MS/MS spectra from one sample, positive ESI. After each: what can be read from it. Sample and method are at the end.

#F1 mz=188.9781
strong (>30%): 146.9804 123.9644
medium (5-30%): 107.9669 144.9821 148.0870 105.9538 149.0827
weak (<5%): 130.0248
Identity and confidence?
Likely inorganic or metal-containing ion. It comes off at 3.0 min.

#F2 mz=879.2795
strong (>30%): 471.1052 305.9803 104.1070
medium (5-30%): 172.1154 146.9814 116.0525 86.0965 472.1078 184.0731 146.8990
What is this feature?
No formula scored well. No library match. It comes off at 2.8 min.

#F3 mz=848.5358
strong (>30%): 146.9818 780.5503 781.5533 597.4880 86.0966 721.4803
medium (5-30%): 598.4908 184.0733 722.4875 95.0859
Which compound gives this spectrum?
No formula scored well. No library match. It comes off at 5.7 min.

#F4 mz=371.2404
strong (>30%): 371.2410 [C18H36NaO6+ (precursor)]
medium (5-30%): 329.1924 [C15H30NaO6+ (C3H6 lost)]
weak (<5%): 124.0873 192.8752 181.9629 78.0702
Best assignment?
Tentative composition C18H36NaO6+. It comes off at 1.8 min.

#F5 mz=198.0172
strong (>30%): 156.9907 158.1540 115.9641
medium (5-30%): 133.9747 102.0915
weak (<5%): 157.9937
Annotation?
No formula scored well. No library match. It comes off at 2.0 min.

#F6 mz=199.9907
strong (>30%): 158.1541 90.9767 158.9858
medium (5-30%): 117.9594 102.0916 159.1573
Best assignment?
No formula scored well. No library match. It comes off at 2.9 min.

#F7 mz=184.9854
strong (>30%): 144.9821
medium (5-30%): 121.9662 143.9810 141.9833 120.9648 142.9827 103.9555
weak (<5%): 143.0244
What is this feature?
Likely inorganic or metal-containing ion. It comes off at 3.0 min.

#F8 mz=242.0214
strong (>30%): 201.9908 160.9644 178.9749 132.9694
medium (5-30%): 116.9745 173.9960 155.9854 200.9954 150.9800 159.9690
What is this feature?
Likely iron adduct ion: FeC7H12N3O3+. It comes off at 3.5 min.

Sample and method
Instrument: Q Exactive
Method: C18 RP-UHPLC, Q Exactive, positive mode
Run type: blank
Tags: Urine, Plasma, metabolomics
